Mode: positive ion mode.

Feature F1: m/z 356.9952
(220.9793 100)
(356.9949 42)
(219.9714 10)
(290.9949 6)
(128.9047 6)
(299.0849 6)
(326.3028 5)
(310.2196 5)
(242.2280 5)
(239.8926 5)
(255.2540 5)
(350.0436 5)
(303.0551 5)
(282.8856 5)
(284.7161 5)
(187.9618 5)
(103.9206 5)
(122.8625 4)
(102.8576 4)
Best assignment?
Reads as inorganic or metal-containing ion. Confidence 0.65.

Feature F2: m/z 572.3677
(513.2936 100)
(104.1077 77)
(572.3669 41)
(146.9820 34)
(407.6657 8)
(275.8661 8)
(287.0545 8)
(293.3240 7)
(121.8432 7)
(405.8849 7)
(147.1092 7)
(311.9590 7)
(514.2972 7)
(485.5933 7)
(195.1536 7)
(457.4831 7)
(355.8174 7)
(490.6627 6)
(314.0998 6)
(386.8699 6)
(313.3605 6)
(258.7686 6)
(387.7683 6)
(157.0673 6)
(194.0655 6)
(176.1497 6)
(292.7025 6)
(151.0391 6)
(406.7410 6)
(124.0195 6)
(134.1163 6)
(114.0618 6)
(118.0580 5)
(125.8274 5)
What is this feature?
Ion C28H56NNaO7P+, likely [M+Na]+ of C28H56NO7P; structure open. Confidence 0.82.
Fragment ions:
104.1077 = C5H14NO+
146.9820 = C2H5NaO4P+
151.0391 = C8H7O3+
513.2936 = C25H47NaO7P+ loss of C3H9N
572.3669 = C28H56NNaO7P+ precursor

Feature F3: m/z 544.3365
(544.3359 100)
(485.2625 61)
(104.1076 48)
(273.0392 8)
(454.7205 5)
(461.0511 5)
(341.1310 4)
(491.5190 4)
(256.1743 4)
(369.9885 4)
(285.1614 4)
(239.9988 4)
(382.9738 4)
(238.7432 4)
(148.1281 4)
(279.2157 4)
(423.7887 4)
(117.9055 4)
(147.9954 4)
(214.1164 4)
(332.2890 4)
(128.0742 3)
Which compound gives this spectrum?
Probably LPC 18:1, C26H52NO7P, as [M+Na]+. Confidence 0.76.
Fragment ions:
104.1076 = C5H14NO+
485.2625 = C23H43NaO7P+ loss of C3H9N
544.3359 = C26H52NNaO7P+ precursor

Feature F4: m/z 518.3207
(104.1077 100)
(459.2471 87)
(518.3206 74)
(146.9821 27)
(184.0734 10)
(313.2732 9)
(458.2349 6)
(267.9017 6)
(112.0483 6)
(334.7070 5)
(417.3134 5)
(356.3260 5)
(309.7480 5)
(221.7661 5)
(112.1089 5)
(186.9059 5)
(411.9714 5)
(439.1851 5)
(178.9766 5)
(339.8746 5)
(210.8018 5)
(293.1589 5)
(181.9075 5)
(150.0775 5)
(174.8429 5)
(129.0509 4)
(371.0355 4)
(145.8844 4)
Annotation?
Tentatively the lipid LPC 16:0 (C24H50NO7P, [M+Na]+). Confidence 0.69.
Fragment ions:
104.1077 = C5H14NO+
146.9821 = C2H5NaO4P+
313.2732 = C19H37O3+
417.3134 = C23H46O4P+
459.2471 = C21H41NaO7P+ loss of C3H9N
518.3206 = C24H50NNaO7P+ precursor

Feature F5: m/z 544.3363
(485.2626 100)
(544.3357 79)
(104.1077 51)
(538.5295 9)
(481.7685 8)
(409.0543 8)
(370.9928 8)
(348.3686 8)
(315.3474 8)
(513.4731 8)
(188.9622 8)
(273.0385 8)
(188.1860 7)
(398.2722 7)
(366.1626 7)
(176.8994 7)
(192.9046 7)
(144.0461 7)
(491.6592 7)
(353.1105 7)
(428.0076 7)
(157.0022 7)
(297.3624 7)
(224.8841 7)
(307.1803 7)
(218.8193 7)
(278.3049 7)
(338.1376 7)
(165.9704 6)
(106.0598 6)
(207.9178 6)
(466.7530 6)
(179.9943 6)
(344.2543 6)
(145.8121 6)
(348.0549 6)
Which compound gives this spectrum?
Probably LPC 18:1, C26H52NO7P, as [M+Na]+. Confidence 0.74.
Fragment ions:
104.1077 = C5H14NO+
157.0022 = C4H7NaO3P+
485.2626 = C23H43NaO7P+ loss of C3H9N
544.3357 = C26H52NNaO7P+ precursor

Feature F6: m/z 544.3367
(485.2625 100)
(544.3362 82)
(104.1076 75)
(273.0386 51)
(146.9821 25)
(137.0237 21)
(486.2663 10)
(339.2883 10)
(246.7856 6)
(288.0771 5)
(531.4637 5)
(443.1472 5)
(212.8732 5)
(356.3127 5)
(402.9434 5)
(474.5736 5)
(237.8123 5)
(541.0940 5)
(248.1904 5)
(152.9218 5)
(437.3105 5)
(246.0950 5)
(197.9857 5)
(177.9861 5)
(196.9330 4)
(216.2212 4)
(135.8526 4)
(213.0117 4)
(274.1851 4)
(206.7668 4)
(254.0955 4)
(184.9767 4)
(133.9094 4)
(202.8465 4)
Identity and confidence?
Probably LPC 18:1, C26H52NO7P, as [M+Na]+. Confidence 0.74.
Fragment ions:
104.1076 = C5H14NO+
137.0237 = C7H5O3+
146.9821 = C2H5NaO4P+
485.2625 = C23H43NaO7P+ loss of C3H9N
544.3362 = C26H52NNaO7P+ precursor

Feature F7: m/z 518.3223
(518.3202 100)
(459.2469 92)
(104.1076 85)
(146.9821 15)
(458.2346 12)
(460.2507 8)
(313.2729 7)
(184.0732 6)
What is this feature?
Probably LPC 16:0, C24H50NO7P, as [M+Na]+. Confidence 0.72.
Fragment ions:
104.1076 = C5H14NO+
146.9821 = C2H5NaO4P+
313.2729 = C19H37O3+
459.2469 = C21H41NaO7P+ loss of C3H9N
518.3202 = C24H50NNaO7P+ precursor

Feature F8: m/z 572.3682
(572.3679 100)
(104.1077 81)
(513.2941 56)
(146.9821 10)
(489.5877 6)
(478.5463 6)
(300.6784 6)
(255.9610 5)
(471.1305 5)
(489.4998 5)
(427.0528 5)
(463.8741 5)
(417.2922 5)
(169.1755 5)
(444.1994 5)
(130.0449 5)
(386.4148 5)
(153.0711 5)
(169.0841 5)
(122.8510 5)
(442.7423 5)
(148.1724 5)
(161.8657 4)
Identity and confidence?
Ion formula probably C28H56NNaO7P+. Confidence 0.82.
Fragment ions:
104.1077 = C5H14NO+
146.9821 = C2H5NaO4P+
169.0841 = C7H14NaO3+
513.2941 = C25H47NaO7P+ loss of C3H9N
572.3679 = C28H56NNaO7P+ precursor

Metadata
Source: Bathymodiolus puteoserpentis
Sample metadata: method: AP-MALDI imaging, DHB matrix, positive mode
Dataset: MetaboLights MTBLS805 - GNPS Spatial metabolomics of in situ, host-microbe interactions (On-tissue MALDI imaging MS/MS assay)
